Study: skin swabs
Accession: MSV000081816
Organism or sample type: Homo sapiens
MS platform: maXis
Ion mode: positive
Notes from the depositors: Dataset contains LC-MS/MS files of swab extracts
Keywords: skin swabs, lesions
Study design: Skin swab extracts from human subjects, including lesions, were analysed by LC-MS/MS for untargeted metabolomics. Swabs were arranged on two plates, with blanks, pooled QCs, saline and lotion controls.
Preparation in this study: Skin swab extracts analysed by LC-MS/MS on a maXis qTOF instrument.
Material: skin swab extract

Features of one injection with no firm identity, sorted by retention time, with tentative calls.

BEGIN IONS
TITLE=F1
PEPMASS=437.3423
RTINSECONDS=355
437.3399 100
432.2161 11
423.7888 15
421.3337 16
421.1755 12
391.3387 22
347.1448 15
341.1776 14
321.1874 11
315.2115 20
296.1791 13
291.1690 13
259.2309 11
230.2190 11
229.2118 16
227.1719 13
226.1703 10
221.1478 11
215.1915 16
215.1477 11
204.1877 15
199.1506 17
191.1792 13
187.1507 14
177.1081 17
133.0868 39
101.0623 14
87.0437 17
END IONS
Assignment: Ion formula probably C30H45O2+. A better scan would help confirm this. Much of the strong signal is not assigned to this ion.

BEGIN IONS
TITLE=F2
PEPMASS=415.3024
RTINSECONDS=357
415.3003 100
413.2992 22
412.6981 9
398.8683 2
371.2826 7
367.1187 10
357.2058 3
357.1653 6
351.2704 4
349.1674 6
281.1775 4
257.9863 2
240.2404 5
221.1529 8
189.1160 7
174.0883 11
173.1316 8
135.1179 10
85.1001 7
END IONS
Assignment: Small ions: 135.1179 C10H15+, 85.1001 C6H13+. No confident formula. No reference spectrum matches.

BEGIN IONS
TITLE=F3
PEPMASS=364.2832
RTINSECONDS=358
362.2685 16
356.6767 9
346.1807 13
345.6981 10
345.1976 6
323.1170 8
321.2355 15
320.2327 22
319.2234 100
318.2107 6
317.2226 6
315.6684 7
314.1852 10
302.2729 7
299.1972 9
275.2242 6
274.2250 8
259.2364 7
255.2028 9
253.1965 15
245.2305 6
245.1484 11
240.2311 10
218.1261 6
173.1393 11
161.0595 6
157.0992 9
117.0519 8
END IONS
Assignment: Precursor loses C2H7N to 319.2234. Formula candidates: C22H38NO3+ 0.59. Top candidate: [M+H]+ of C22H37NO3. Under C22H38NO3+: peaks explained: 319.2234 C20H31O3+, 253.1965 C19H25+, 240.2311 C15H30NO+, 161.0595 C10H9O2+, 157.0992 C12H13+. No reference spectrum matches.

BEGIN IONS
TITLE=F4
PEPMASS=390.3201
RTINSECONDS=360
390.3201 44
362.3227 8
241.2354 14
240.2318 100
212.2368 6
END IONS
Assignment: Likely formula C21H43NO5 ([M+H]+, ion C21H44NO5+). Confidence 0.82.
Fragment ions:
  212.2368: C14H30N+
  240.2318: C15H30NO+
  362.3227: C20H44NO4+ (loss of CO)
  390.3201: C21H44NO5+ (precursor)
Candidates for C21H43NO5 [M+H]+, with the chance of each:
  CCCCCCCCCCCCN(C=O)CCOCCOCCOCCO (in silico): 23%
  something else: 77%

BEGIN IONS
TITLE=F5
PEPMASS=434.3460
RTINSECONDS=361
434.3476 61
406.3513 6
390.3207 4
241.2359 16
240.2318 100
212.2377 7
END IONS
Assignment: Likely formula C23H47NO6 ([M+H]+, ion C23H48NO6+). Confidence 0.84.
Fragment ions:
  212.2377: C14H30N+
  240.2318: C15H30NO+
  406.3513: C22H48NO5+ (loss of CO)
  434.3476: C23H48NO6+ (precursor)
Candidates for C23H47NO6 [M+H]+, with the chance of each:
  CCCCCCCCCCCCN(C=O)CCOCCOCCOCCOCCO (in silico): 23%
  something else: 77%

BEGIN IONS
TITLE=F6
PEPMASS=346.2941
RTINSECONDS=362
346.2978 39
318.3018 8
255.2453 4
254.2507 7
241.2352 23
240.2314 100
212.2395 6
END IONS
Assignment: Formula candidates: C19H40NO4+ 0.45. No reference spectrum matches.

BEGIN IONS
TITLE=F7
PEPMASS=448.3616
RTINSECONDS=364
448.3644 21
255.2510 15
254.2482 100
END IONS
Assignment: No confident formula. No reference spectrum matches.

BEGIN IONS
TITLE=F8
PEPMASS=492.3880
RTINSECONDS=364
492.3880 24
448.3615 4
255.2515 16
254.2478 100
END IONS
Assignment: Ion formula probably C26H54NO7+. Confidence 0.68.
Fragment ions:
  254.2478: C16H32NO+
  492.3880: C26H54NO7+ (precursor)

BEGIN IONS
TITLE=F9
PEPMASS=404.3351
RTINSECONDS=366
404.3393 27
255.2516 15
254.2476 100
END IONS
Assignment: Likely formula C22H45NO5 ([M+H]+, ion C22H46NO5+). A better scan would help confirm this. Confidence 0.83.
Fragment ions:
  254.2476: C16H32NO+
  404.3393: C22H46NO5+ (precursor)
Candidates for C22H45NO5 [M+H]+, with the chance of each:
  CCCCCCCCCCCCCC(=O)NCCOCCOCCOCCO (in silico): 17%
  something else: 83%

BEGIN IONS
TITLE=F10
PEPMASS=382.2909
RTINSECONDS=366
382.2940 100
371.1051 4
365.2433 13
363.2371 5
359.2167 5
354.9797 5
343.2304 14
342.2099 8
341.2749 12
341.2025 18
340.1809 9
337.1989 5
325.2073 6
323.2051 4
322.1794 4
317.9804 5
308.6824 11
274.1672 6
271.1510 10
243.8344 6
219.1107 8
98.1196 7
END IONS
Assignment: Composition C20H41NNaO4+; not identified further. Another ion of the same compound would help confirm this.

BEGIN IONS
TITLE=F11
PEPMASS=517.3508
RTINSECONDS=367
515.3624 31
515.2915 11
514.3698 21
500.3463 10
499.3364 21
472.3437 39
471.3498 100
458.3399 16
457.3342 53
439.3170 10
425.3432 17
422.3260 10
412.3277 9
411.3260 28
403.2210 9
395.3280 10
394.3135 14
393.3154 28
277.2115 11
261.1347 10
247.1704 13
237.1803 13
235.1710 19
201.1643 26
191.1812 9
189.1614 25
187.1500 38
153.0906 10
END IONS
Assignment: Likely formula C31H48O6 ([M+H]+, ion C31H49O6+). Confidence 0.76.
Fragment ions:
  153.0906: C9H13O2+
  187.1500: C14H19+
  189.1614: C14H21+
  191.1812: C14H23+
  201.1643: C15H21+
  235.1710: C15H23O2+
  247.1704: C16H23O2+
  261.1347: C12H21O6+
  393.3154: C28H41O+
  395.3280: C28H43O+
  411.3260: C28H43O2+
  425.3432: C29H45O2+ (loss of C2H4O4)
  439.3170: C29H43O3+ (loss of C2H6O3)
  457.3342: C29H45O4+ (loss of C2H4O2)
  471.3498: C30H47O4+ (loss of CH2O2)
  499.3364: C31H47O5+ (loss of H2O)
Candidates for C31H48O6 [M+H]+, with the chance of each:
  COC(=O)C12CCC(C)(C)CC1C1=CCC3C(C)(CC(=O)O)C(C(C)(C)C(=O)O)CCC3(C)C1(C)CC2: 5%
  C=C(C)C1CCC2(C(=O)OC)CCC3(C)C(CCC4C(C)(CC(=O)O)C(C(C)(C)C(=O)O)CCC43C)C12: 5%
  COC(=O)C(C)(C)C1CCC2(C)C(CC=C3C4CC(C)(C)CCC4(C(=O)O)CCC32C)C1(C)CC(=O)O (in silico): 5%
  phytolaccagenic acid, COC(=O)C1(C)CCC2(C(=O)O)CCC3(C)C(=CCC4C5(C)CCC(O)C(C)(CO)C5CCC43C)C2C1: 5%
  something else: 80%

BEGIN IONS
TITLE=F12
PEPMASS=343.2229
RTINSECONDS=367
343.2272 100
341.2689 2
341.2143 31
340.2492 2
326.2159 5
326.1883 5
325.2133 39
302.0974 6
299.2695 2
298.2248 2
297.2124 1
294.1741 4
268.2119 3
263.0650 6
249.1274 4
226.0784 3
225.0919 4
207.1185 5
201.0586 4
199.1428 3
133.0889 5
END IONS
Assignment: Ion formula probably C20H32NaO3+. A better scan would help confirm this.

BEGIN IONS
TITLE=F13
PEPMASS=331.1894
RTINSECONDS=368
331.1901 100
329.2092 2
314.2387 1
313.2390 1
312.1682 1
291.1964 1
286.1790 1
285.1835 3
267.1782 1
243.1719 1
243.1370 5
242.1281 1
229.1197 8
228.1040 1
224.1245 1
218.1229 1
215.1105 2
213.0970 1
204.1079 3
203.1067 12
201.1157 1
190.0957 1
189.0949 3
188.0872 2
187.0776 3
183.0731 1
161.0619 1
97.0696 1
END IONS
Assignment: Likely formula C20H26O4 ([M+H]+, ion C20H27O4+). Likely class: Prenol lipids. Confidence 0.89.
Fragment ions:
  203.1067: C13H15O2+
  229.1197: C15H17O2+
  243.1370: C16H19O2+ (loss of C4H8O2)
  243.1719: C17H23O+ (loss of C3H4O3)
  285.1835: C19H25O2+ (loss of CH2O2)
  331.1901: C20H27O4+ (precursor)
Candidates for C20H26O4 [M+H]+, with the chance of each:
  Carnosol, CC(C)c1cc2c(c(O)c1O)C13CCCC(C)(C)C1CC2OC3=O: 25%
  CC(C)c1cc2c(cc1O)C(=O)CC1C(C)(C(=O)O)CCCC21C: 4%
  something else: 71%

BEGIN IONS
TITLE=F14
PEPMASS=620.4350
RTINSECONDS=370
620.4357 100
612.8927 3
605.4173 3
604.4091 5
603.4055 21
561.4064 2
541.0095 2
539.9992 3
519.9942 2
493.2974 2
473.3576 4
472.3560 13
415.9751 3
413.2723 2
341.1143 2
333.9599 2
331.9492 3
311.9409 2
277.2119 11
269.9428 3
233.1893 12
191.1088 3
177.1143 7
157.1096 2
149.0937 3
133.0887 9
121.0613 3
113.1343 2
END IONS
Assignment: Ion formula probably C32H62NO10+. Confidence 0.58.
Fragment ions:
  233.1893: C16H25O+
  413.2723: C19H41O9+
  493.2974: C24H45O10+
  603.4055: C32H59O10+ (loss of NH3)
  620.4357: C32H62NO10+ (precursor)

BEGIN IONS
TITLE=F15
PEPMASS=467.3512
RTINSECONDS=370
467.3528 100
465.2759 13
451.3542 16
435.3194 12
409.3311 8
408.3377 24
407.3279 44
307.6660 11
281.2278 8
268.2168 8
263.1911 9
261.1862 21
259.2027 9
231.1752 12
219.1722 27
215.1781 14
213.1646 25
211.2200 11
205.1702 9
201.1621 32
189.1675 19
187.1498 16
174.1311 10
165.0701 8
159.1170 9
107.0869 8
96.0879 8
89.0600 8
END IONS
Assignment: Ion formula probably C31H47O3+. Confidence 0.74.
Fragment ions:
  107.0869: C8H11+
  159.1170: C12H15+
  165.0701: C13H9+
  187.1498: C14H19+
  201.1621: C15H21+
  213.1646: C16H21+
  215.1781: C16H23+
  219.1722: C15H23O+
  231.1752: C16H23O+
  259.2027: C18H27O+
  261.1862: C17H25O2+
  281.2278: C21H29+
  407.3279: C29H43O+ (loss of C2H4O2)
  467.3528: C31H47O3+ (precursor)
